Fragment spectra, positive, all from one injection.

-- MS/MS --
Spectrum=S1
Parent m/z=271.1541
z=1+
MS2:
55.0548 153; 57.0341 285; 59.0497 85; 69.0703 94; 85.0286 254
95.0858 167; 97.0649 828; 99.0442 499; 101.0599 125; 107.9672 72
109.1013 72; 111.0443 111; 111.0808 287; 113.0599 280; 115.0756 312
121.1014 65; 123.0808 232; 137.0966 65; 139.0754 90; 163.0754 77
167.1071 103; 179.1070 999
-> C14H23O5+; most likely C14H22O5 as [M+H]+. No structure assigned. Observed at 241 s.
Peak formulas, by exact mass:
179.1070: C11H15O2+
167.1071: C10H15O2+
139.0754: C8H11O2+
137.0966: C9H13O+
121.1014: C9H13+
115.0756: C6H11O2+
113.0599: C6H9O2+
111.0808: C7H11O+
111.0443: C6H7O2+
109.1013: C8H13+
101.0599: C5H9O2+
99.0442: C5H7O2+
97.0649: C6H9O+
95.0858: C7H11+
85.0286: C4H5O2+
69.0703: C5H9+
59.0497: C3H7O+
57.0341: C3H5O+
55.0548: C4H7+

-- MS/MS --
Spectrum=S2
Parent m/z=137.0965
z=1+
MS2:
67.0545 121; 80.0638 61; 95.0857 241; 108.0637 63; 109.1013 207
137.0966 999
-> C9H13O+; most likely C9H12O as [M+H]+. No structure assigned. Observed at 243 s.
Peak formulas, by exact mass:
137.0966: C9H13O+ precursor
109.1013: C8H13+
95.0857: C7H11+
67.0545: C5H7+
Possible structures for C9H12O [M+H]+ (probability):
10-oxatricyclo[5.2.1.02,6]dec-3-ene, C1=CC2C3CCC(O3)C2C1 0.18
spiro[2.5]oct-7-ene-7-carbaldehyde, O=CC1=CC2(CCC1)CC2 0.13
2-methyl-4-methylidenecyclohexene-1-carbaldehyde, C=C1CCC(C=O)=C(C)C1 0.12
6,6-dimethylcyclohexa-1,3-diene-1-carbaldehyde, CC1(C)CC=CC=C1C=O 0.07
other 0.50

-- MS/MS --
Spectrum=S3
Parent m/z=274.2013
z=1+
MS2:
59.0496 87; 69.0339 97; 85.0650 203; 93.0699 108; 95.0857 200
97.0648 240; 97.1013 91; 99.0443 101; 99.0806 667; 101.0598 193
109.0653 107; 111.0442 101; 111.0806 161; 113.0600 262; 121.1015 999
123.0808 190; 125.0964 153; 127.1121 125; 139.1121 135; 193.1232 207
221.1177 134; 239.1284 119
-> C14H28NO4+; most likely C14H24O4 as [M+NH4]+. No structure assigned. Observed at 249 s.
Peak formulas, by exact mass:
193.1232: C12H17O2+
139.1121: C9H15O+
127.1121: C8H15O+
125.0964: C8H13O+
121.1015: C9H13+
113.0600: C6H9O2+
111.0806: C7H11O+
111.0442: C6H7O2+
109.0653: C7H9O+
101.0598: C5H9O2+
99.0806: C6H11O+
99.0443: C5H7O2+
97.1013: C7H13+
97.0648: C6H9O+
95.0857: C7H11+
93.0699: C7H9+
85.0650: C5H9O+
69.0339: C4H5O+
59.0496: C3H7O+

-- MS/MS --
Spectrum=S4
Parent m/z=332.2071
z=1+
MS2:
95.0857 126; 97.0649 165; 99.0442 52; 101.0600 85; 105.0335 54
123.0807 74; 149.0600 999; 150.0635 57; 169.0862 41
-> C16H30NO6+; most likely C16H26O6 as [M+NH4]+. No structure assigned. This scan alone may not settle the call. Observed at 254 s.
Peak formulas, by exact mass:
169.0862: C9H13O3+
149.0600: C9H9O2+
105.0335: C7H5O+
101.0600: C5H9O2+
99.0442: C5H7O2+
97.0649: C6H9O+
95.0857: C7H11+

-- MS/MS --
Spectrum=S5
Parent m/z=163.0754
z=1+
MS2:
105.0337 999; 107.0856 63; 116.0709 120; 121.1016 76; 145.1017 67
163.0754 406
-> C10H11O2+; most likely C10H10O2 as [M+H]+. No structure assigned. This scan alone may not settle the call. Observed at 255 s.
Peak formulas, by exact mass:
163.0754: C10H11O2+ precursor
107.0856: C8H11+
105.0337: C7H5O+
Possible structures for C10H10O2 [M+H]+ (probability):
Allyl benzoate, C=CCOC(=O)c1ccccc1 0.23
Benzoylacetone, CC(=O)CC(=O)c1ccccc1 0.10
1-(7-methoxycyclohepta-1,3,4,6-tetraen-1-yl)ethanone, COC1=CC=C=CC=C1C(C)=O 0.04
other 0.63

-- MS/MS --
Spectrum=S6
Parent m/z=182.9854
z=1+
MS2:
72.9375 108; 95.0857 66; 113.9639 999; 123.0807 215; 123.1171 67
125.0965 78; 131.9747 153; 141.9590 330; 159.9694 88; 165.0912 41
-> Reads as inorganic or metal-containing ion. Observed at 259 s.

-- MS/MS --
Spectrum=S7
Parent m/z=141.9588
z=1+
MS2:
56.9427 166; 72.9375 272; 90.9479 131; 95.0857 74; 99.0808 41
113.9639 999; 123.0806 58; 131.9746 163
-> Reads as inorganic or metal-containing ion. Observed at 259 s.

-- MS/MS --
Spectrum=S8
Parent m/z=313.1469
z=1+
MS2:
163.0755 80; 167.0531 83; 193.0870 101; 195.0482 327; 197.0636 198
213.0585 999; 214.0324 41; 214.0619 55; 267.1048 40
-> Formula candidates: C16H25O4S+ 0.78. Assuming C16H25O4S+: peaks explained: 267.1048 C14H19O3S+, 213.0585 C10H13O3S+, 197.0636 C10H13O2S+, 195.0482 C10H11O2S+, 193.0870 C11H13O3+, 167.0531 C9H11OS+, 163.0755 C10H11O2+. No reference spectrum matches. Observed at 260 s.

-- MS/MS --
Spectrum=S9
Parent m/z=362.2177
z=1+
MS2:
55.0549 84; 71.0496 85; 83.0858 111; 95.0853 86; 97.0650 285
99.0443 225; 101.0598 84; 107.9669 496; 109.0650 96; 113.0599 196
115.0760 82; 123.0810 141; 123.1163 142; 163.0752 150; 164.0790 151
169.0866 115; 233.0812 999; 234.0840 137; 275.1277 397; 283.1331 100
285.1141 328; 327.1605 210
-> Ion formula C17H32NO7+; adduct and structure open. This scan alone may not settle the call. Some main peaks are unassigned, so the spectrum may be mixed. Observed at 261 s.

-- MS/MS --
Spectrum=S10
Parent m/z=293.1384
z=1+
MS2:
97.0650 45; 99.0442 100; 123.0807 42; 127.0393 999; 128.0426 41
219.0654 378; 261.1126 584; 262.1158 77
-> Ion formula probably C16H21O5+. Observed at 262 s.
Peak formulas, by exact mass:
261.1126: C15H17O4+
219.0654: C12H11O4+
127.0393: C6H7O3+
99.0442: C5H7O2+
97.0650: C6H9O+

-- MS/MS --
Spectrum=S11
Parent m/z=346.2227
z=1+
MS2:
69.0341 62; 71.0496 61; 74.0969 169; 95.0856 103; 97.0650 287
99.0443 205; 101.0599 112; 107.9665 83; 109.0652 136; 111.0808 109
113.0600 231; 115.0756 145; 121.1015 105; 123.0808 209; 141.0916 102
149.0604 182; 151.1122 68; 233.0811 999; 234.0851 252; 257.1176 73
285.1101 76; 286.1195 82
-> Ion formula probably C17H32NO6+. Observed at 262 s.
Peak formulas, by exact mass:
151.1122: C10H15O+
149.0604: C9H9O2+
141.0916: C8H13O2+
121.1015: C9H13+
115.0756: C6H11O2+
113.0600: C6H9O2+
111.0808: C7H11O+
109.0652: C7H9O+
101.0599: C5H9O2+
99.0443: C5H7O2+
97.0650: C6H9O+
95.0856: C7H11+
74.0969: C4H12N+
71.0496: C4H7O+
69.0341: C4H5O+

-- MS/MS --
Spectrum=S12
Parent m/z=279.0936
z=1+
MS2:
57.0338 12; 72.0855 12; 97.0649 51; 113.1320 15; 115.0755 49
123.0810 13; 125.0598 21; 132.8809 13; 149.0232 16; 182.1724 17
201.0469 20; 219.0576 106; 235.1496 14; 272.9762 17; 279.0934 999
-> Ion formula C18H16OP+; adduct and structure open. Observed at 263 s.

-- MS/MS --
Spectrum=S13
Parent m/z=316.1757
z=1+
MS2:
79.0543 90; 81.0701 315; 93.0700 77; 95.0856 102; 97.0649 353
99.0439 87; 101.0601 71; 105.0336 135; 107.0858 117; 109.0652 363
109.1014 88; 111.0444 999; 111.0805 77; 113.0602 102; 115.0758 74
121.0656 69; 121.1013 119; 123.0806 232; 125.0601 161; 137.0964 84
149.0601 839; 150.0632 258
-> C15H26NO6+; most likely C15H22O6 as [M+NH4]+. No structure assigned. Observed at 263 s.
Peak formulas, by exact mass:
149.0601: C9H9O2+
137.0964: C9H13O+
125.0601: C7H9O2+
121.1013: C9H13+
121.0656: C8H9O+
115.0758: C6H11O2+
113.0602: C6H9O2+
111.0805: C7H11O+
111.0444: C6H7O2+
109.1014: C8H13+
109.0652: C7H9O+
107.0858: C8H11+
105.0336: C7H5O+
101.0601: C5H9O2+
99.0439: C5H7O2+
97.0649: C6H9O+
95.0856: C7H11+
93.0700: C7H9+
81.0701: C6H9+
79.0543: C6H7+

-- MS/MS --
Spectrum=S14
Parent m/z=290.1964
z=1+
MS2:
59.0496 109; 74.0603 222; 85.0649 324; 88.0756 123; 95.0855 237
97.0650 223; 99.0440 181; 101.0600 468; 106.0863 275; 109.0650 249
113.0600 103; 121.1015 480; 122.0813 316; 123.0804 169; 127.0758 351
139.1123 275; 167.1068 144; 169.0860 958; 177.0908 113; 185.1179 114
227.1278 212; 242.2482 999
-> Ion formula probably C14H28NO5+. Observed at 271 s.
Peak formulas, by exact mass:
227.1278: C12H19O4+
185.1179: C10H17O3+
177.0908: C11H13O2+
139.1123: C9H15O+
127.0758: C7H11O2+
121.1015: C9H13+
113.0600: C6H9O2+
109.0650: C7H9O+
101.0600: C5H9O2+
99.0440: C5H7O2+
97.0650: C6H9O+
95.0855: C7H11+
85.0649: C5H9O+
59.0496: C3H7O+

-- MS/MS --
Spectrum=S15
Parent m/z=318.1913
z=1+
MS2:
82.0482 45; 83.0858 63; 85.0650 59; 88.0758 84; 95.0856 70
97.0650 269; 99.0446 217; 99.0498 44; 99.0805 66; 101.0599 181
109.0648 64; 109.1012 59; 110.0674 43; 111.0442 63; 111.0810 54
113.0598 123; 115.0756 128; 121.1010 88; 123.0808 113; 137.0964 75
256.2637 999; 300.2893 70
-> C15H28NO6+; most likely C15H24O6 as [M+NH4]+. No structure assigned. This scan alone may not settle the call. Observed at 273 s.
Peak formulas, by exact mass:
137.0964: C9H13O+
121.1010: C9H13+
115.0756: C6H11O2+
113.0598: C6H9O2+
111.0810: C7H11O+
111.0442: C6H7O2+
109.1012: C8H13+
109.0648: C7H9O+
101.0599: C5H9O2+
99.0805: C6H11O+
99.0446: C5H7O2+
97.0650: C6H9O+
95.0856: C7H11+
85.0650: C5H9O+
83.0858: C6H11+

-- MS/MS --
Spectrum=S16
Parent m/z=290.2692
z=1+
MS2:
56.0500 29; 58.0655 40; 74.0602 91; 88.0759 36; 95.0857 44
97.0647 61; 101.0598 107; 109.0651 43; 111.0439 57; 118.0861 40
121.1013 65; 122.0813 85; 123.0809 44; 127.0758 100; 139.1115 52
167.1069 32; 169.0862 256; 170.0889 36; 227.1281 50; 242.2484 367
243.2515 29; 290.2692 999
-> C16H36NO3+; most likely C16H35NO3 as [M+H]+. No structure assigned. Observed at 273 s.
Peak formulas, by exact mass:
290.2692: C16H36NO3+ precursor
242.2484: C15H32NO+
139.1115: C9H15O+
127.0758: C7H11O2+
122.0813: C4H12NO3+
121.1013: C9H13+
118.0861: C5H12NO2+
109.0651: C7H9O+
101.0598: C5H9O2+
97.0647: C6H9O+
95.0857: C7H11+
88.0759: C4H10NO+
74.0602: C3H8NO+
58.0655: C3H8N+
56.0500: C3H6N+
Possible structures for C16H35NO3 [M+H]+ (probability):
N,N-bis(2-hydroxyethyl)dodecan-1-amine oxide, CCCCCCCCCCCC[N+]([O-])(CCO)CCO 0.21
other 0.79

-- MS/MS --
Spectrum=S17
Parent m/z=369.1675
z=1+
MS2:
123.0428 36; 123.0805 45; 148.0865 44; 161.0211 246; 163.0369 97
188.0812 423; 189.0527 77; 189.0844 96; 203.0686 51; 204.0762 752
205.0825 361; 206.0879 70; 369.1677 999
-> C20H26NaO5+; most likely C20H26O5 as [M+Na]+. No structure assigned. Observed at 273 s.
Peak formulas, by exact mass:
369.1677: C20H26NaO5+ precursor
204.0762: C10H13NaO3+•
203.0686: C10H12NaO3+
189.0527: C9H10NaO3+
188.0812: C10H13NaO2+•
163.0369: C7H8NaO3+
161.0211: C7H6NaO3+
123.0428: C5H8NaO2+

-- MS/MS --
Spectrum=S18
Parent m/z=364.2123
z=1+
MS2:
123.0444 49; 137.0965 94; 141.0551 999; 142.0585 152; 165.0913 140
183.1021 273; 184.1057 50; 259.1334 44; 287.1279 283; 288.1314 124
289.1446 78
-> C20H30NO5+; most likely C20H26O5 as [M+NH4]+. No structure assigned. Observed at 273 s.
Peak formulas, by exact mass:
289.1446: C17H21O4+
287.1279: C17H19O4+
259.1334: C16H19O3+
183.1021: C10H15O3+
165.0913: C10H13O2+
141.0551: C7H9O3+
137.0965: C9H13O+
123.0444: C7H7O2+

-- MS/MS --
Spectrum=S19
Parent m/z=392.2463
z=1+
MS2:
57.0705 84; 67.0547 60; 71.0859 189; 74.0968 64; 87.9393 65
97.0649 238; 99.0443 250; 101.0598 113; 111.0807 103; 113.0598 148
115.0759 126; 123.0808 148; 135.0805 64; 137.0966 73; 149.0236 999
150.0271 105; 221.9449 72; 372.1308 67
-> Formula candidates: C19H38NO5S+ 0.76. Top candidate: [M+H]+ of C19H37NO5S. Assuming C19H38NO5S+: assigned ions: 149.0236 C8H5O3+, 137.0966 C9H13O+, 135.0805 C9H11O+, 115.0759 C6H11O2+, 113.0598 C6H9O2+, 111.0807 C7H11O+, 101.0598 C5H9O2+, 99.0443 C5H7O2+, 97.0649 C6H9O+, 74.0968 C4H12N+, 71.0859 C5H11+, 67.0547 C5H7+, 57.0705 C4H9+. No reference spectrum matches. Observed at 276 s.

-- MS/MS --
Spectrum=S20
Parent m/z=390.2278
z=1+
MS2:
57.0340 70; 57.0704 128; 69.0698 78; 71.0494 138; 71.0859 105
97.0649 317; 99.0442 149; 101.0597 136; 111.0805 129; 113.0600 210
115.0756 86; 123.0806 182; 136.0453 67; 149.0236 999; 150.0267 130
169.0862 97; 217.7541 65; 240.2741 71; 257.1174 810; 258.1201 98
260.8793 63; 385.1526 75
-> C22H32NO5+; most likely C22H28O5 as [M+NH4]+. No structure assigned. Observed at 281 s.
Peak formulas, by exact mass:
257.1174: C16H17O3+
169.0862: C9H13O3+
149.0236: C8H5O3+
115.0756: C6H11O2+
113.0600: C6H9O2+
111.0805: C7H11O+
101.0597: C5H9O2+
99.0442: C5H7O2+
97.0649: C6H9O+
71.0859: C5H11+
71.0494: C4H7O+
69.0698: C5H9+
57.0704: C4H9+
57.0340: C3H5O+

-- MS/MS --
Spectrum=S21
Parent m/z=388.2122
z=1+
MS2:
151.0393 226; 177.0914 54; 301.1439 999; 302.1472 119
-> Ion formula probably C22H30NO5+. Observed at 283 s.
Peak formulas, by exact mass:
301.1439: C18H21O4+
177.0914: C11H13O2+
151.0393: C8H7O3+

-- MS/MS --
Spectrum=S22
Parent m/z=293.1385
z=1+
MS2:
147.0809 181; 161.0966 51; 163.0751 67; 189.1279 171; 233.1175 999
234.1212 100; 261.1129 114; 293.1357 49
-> C16H21O5+; most likely C16H20O5 as [M+H]+. No structure assigned. Observed at 284 s.
Peak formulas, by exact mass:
293.1357: C16H21O5+ precursor
261.1129: C15H17O4+
233.1175: C14H17O3+
189.1279: C13H17O+
163.0751: C10H11O2+
161.0966: C11H13O+
147.0809: C10H11O+

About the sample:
Organism: Homo sapiens
Mass spectrometer: Q Exactive
Sample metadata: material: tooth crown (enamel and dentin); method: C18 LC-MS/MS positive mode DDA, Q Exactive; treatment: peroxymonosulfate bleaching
Study: phase 3 300 human teeth samples
MassIVE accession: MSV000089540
